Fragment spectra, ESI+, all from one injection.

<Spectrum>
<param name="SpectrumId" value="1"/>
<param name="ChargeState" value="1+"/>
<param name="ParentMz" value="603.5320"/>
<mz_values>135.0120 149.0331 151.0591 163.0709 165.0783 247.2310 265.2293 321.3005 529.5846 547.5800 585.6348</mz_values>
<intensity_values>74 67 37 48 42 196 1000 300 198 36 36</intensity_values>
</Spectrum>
The ion is C39H71O4+. A better scan would help confirm this. Much of the strong signal is not assigned to this ion. Observed at 56.4 min.

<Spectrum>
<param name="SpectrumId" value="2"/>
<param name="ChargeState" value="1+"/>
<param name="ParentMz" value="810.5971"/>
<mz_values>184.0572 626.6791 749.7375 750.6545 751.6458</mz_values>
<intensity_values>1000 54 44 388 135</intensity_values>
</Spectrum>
Ion formula probably C46H85NO8P+. Observed at 56.6 min.

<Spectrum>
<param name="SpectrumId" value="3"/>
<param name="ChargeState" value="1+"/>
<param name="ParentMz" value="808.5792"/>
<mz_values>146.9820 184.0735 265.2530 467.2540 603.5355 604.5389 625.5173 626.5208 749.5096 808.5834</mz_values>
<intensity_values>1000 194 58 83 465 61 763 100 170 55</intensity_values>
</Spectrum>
The ion is C44H84NNaO8P+. Class: Glycerophospholipids. Observed at 55.9 min.
Peak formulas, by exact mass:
  m/z 146.9820 C2H5NaO4P+
  m/z 265.2530 C18H33O+
  m/z 467.2540 C23H41NaO6P+
  m/z 603.5355 C39H71O4+
  m/z 749.5096 C41H75NaO8P+
  m/z 808.5834 precursor

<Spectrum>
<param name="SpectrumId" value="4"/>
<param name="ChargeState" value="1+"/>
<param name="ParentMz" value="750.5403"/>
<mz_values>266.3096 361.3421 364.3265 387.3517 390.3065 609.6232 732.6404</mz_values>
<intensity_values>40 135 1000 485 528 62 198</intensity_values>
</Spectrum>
The ion is C43H77NO7P+. A better scan would help confirm this. Observed at 55.7 min.

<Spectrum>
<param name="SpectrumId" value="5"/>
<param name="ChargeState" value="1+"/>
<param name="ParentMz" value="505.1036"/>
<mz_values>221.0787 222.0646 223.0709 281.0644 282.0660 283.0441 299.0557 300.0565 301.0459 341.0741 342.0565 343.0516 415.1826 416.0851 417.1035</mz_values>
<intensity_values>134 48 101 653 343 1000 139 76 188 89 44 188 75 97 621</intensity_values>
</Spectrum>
Reads as siloxane background ion. A better scan would help confirm this. Observed at 55.7 min.

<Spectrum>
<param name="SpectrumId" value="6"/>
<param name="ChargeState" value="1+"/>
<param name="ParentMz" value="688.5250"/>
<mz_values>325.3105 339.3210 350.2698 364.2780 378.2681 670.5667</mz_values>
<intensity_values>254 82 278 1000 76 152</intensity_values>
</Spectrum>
Likely formula C38H74NO7P ([M+H]+, ion C38H75NO7P+). Class: Glycerophospholipids. A better scan would help confirm this. Observed at 56.5 min.
Peak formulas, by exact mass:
  m/z 325.3105 C21H41O2+
  m/z 350.2698 C21H36NO3+

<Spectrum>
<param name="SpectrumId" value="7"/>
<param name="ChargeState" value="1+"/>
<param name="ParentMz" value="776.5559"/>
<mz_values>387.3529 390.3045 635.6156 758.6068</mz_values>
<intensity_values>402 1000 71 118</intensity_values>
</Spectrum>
The ion is C45H79NO7P+. Class: Glycerophospholipids. A better scan would help confirm this. Observed at 56.0 min.

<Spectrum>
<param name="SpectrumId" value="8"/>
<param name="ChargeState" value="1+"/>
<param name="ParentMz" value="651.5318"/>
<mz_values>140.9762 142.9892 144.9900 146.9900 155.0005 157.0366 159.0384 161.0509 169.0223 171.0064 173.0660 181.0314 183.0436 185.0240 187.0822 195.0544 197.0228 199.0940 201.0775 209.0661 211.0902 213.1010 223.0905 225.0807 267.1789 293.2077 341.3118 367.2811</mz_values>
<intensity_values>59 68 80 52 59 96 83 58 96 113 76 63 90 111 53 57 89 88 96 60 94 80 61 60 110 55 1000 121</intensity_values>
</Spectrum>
The ion is C43H71O4+. A better scan would help confirm this. Much of the strong signal is not assigned to this ion. Observed at 56.4 min.

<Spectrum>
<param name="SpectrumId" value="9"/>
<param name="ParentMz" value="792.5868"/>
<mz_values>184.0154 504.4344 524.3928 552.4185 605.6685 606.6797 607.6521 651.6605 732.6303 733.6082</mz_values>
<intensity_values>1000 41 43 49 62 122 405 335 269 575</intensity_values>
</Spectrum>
Probably PC 38:4, C46H84NO8P, as [M+H-H2O]+. Much of the strong signal is not assigned to this ion. Observed at 55.9 min.

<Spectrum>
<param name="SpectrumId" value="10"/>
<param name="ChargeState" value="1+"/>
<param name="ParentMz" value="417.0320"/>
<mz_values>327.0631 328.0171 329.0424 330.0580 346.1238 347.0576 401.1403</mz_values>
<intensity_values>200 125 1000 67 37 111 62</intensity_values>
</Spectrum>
Reads as inorganic or metal-containing ion. A better scan would help confirm this. Observed at 55.8 min.

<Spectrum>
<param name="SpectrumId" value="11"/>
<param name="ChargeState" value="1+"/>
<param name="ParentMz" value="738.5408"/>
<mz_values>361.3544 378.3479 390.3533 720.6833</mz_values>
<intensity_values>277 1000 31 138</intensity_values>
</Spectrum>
The ion is C42H77NO7P+. Class: Glycerophospholipids. A better scan would help confirm this. Observed at 56.4 min.

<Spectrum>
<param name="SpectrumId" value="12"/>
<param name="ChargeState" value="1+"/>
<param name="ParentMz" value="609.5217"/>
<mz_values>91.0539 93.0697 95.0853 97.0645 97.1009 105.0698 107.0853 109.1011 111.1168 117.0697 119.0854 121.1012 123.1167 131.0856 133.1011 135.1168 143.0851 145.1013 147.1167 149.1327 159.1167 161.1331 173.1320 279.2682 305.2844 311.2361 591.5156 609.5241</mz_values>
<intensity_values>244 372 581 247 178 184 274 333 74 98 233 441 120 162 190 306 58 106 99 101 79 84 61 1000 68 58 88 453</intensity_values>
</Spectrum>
Formula candidates: C41H69O3+ 0.88. Top candidate: [M+H]+ of C41H68O3. Under C41H69O3+: peaks explained: 591.5156 C41H67O2+, 311.2361 C22H31O+, 305.2844 C21H37O+, 279.2682 C19H35O+, 173.1320 C13H17+, 161.1331 C12H17+, 159.1167 C12H15+, 149.1327 C11H17+, 147.1167 C11H15+, 145.1013 C11H13+, 143.0851 C11H11+, 135.1168 C10H15+, 133.1011 C10H13+, 131.0856 C10H11+, 123.1167 C9H15+, 121.1012 C9H13+, 119.0854 C9H11+, 117.0697 C9H9+, 111.1168 C8H15+, 109.1011 C8H13+, 107.0853 C8H11+, 105.0698 C8H9+, 97.1009 C7H13+, 97.0645 C6H9O+, 95.0853 C7H11+, 93.0697 C7H9+, 91.0539 C7H7+. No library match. Observed at 55.8 min.

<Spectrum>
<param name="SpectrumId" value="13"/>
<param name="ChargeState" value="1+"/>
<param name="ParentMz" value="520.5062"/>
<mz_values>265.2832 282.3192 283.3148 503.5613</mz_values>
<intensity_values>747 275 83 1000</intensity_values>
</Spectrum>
The ion is C34H66NO2+. A better scan would help confirm this. Much of the strong signal is not assigned to this ion. Observed at 56.0 min.

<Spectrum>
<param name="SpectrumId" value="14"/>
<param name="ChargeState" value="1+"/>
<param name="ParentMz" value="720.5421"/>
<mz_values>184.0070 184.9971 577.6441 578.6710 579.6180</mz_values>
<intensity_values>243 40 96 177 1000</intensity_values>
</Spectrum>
Ion formula probably C39H77NO8P+. What was isolated is the M+2 isotope of that ion. Observed at 56.1 min.

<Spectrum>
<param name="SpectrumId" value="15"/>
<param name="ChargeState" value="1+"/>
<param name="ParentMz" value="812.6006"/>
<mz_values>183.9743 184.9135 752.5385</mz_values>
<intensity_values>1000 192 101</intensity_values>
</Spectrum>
Ion formula probably C46H85NO8P+. What was isolated is the M+2 isotope of that ion. Observed at 56.3 min.

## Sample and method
Source: Homo sapiens
Mass spectrometer: LTQ Orbitrap Velos
Study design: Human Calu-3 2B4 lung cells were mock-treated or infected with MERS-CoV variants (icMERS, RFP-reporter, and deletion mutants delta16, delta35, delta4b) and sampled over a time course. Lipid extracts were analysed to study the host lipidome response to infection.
Sample metadata: time: 7 hours; treatment: mock infection; method: lipidomics, positive mode; material: Calu-3 2B4 cells
Dataset: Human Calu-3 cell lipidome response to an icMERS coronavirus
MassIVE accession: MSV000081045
